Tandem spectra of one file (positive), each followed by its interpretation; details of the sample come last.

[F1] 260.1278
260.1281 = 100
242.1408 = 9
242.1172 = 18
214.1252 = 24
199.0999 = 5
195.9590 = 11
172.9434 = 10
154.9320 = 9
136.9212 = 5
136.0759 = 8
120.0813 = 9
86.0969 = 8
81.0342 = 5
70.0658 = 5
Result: Composition C15H18NO3+; not identified further. Retention time: 12.5 min.

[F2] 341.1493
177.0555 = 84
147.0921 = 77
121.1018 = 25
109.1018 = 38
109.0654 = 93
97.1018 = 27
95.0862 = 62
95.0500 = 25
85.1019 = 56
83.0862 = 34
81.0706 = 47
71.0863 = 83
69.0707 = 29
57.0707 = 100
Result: Low-mass fragments fit 147.0921 C9H11N2+, 121.1018 C9H13+, 109.1018 C8H13+, 109.0654 C7H9O+, 97.1018 C7H13+, 95.0862 C7H11+, 95.0500 C6H7O+, 85.1019 C6H13+, 83.0862 C6H11+, 81.0706 C6H9+, 71.0863 C5H11+, 69.0707 C5H9+. Formula: undetermined. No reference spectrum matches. Retention time: 12.5 min.

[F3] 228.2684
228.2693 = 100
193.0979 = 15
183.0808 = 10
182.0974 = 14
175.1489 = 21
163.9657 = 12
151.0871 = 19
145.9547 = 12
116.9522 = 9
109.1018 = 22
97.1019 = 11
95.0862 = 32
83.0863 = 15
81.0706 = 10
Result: Best ion formula, uncertain: C15H34N+. A better scan would help confirm this. Retention time: 12.5 min.

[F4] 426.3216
385.3475 = 12
373.2732 = 10
355.2637 = 100 = C24H35O2+ loss of H9NO3
337.2527 = 8
285.2434 = 51 = C17H33O3+ loss of C7H11NO2
267.1494 = 5
245.1540 = 6
229.2171 = 4 = C14H29O2+ loss of C10H15NO3
109.0650 = 7 = C7H9O+
97.0652 = 8 = C6H9O+
95.0861 = 5 = C7H11+
81.0706 = 6 = C6H9+
71.0861 = 6 = C5H11+
57.0706 = 9 = C4H9+
Result: [M+NH4]+ of C24H40O5; best candidate, uncertain: cholic acid, CC(CCC(=O)O)C1CCC2C3C(O)CC4CC(O)CCC4(C)C3CC(O)C12C. Class: Steroids and steroid derivatives. Retention time: 12.5 min.
Ranked candidates for C24H40O5 [M+NH4]+: cholic acid, CC(CCC(=O)O)C1CCC2C3C(O)CC4CC(O)CCC4(C)C3CC(O)C12C 57% | avicholic acid, CC(CCC(=O)O)C1C(O)CC2C3C(O)CC4CC(O)CCC4(C)C3CCC21C 5% | CC(CCC(=O)O)C1C(O)CC2C3C(O)CC4CCCCC4(C)C3CC(O)C21C 4% | CC(CCC(=O)O)C1CC(O)C2C3CCC4CC(O)CCC4(C)C3C(O)CC12C 4% | CC(CCC(=O)O)C1CCC2C3C(O)CC4(O)CCCCC4(C)C3CC(O)C12C 4% | none of these 26%

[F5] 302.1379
302.1393 = 100 = precursor
284.0931 = 11
275.1761 = 18
256.1699 = 16
256.0944 = 12
221.1342 = 11
120.0660 = 40 = C4H10NO3+ loss of C13H10O
116.0710 = 18 = C5H10NO2+ loss of C12H10O2
85.1017 = 13 = C6H13+
81.0704 = 12 = C6H9+
74.0606 = 26 = C3H8NO+
71.0859 = 12 = C5H11+
60.0451 = 15 = C2H6NO+
57.0707 = 25 = C4H9+
Result: Best ion formula, uncertain: C17H20NO4+. Retention time: 12.5 min.

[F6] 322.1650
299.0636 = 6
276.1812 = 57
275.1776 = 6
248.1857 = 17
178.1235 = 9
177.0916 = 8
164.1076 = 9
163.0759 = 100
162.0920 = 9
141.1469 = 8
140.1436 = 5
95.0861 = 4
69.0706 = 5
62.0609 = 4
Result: Low-mass fragments fit 164.1076 C10H14NO+, 140.1436 C9H18N+. Formula: undetermined. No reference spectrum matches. Retention time: 12.6 min.

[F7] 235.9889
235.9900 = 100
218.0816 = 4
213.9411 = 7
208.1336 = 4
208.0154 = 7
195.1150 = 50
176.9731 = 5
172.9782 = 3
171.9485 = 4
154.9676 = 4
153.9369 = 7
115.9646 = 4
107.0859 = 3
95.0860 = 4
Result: Formula: undetermined. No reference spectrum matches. Retention time: 12.6 min.

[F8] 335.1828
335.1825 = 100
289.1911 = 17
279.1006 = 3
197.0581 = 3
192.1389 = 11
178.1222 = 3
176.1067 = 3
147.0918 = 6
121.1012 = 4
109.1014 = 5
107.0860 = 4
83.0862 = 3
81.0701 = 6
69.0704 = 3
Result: Best ion formula, uncertain: C17H28NaO5+. The call may need more than this one scan. Retention time: 12.6 min.

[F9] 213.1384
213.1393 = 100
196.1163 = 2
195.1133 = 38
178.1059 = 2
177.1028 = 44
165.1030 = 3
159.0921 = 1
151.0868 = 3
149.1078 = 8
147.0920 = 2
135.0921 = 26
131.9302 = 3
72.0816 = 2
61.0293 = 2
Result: Losses from the precursor: C6H6 to 135.0921. Low-mass fragments fit 149.1078 C9H13N2+, 135.0921 C8H11N2+. Formula: undetermined. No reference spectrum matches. Retention time: 12.6 min.

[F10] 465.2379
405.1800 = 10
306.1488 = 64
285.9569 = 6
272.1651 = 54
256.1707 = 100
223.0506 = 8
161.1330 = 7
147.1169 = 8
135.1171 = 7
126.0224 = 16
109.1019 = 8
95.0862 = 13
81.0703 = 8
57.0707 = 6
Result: Low-mass fragments fit 161.1330 C12H17+, 147.1169 C11H15+, 135.1171 C10H15+, 109.1019 C8H13+, 95.0862 C7H11+, 81.0703 C6H9+, 57.0707 C4H9+. Formula: undetermined. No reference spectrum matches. Retention time: 12.6 min.

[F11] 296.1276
296.1306 = 11 = precursor
278.0887 = 3
253.1056 = 5
253.0737 = 3
252.1024 = 100 = C16H14NO2+ loss of C2H4O
224.1075 = 8 = C15H14NO+ loss of C3H4O2
200.1075 = 74 = C13H14NO+ loss of C5H4O2
197.1078 = 48
183.0931 = 2
171.0804 = 3
137.0605 = 2
Result: Best ion formula, uncertain: C18H18NO3+. Another ion of the same compound would help confirm this. Retention time: 12.6 min.

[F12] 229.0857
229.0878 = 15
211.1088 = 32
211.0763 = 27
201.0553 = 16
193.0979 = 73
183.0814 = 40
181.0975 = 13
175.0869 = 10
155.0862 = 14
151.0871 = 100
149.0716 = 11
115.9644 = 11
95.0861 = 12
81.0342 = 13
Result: Best ion formula, uncertain: C14H13O3+. Retention time: 12.6 min.

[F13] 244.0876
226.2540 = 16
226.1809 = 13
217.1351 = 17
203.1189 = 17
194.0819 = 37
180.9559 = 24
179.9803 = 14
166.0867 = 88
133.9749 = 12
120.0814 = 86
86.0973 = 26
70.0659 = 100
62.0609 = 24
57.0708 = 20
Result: Low-mass fragments fit 86.0973 C5H12N+, 62.0609 C2H8NO+. Commonly read as 86.0973 (leucine or isoleucine immonium), though other structures fit. Formula: undetermined. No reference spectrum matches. Retention time: 12.6 min.

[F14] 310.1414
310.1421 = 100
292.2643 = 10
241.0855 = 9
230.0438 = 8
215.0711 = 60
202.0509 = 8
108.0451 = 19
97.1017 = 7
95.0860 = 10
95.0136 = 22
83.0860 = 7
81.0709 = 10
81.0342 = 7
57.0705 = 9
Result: Low-mass fragments fit 108.0451 C6H6NO+, 97.1017 C7H13+, 95.0860 C7H11+, 95.0136 C5H3O2+, 83.0860 C6H11+, 81.0342 C5H5O+, 57.0705 C4H9+. Formula: undetermined. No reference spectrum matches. Retention time: 12.6 min.

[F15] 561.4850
561.4882 = 100 = precursor
449.3593 = 4
306.1418 = 5
305.2453 = 8
279.2314 = 7 = C16H32NaO2+
137.0973 = 4 = C9H13O+
123.1179 = 5 = C9H15+
109.1017 = 8 = C8H13+
97.1017 = 5 = C7H13+
95.0863 = 11 = C7H11+
83.0862 = 6 = C6H11+
81.0706 = 11 = C6H9+
67.0550 = 8 = C5H7+
57.0706 = 6 = C4H9+
Result: Best ion formula, uncertain: C34H66NaO4+. Another ion of the same compound would help confirm this. Retention time: 12.6 min.

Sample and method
Source given for the study: cereal vinegar sediment (food)
Instrument: Q Exactive HF-X
This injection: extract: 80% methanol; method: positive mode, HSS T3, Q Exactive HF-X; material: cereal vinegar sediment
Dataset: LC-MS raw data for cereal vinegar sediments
Tags: cereal vinegar sediment, LC-MS
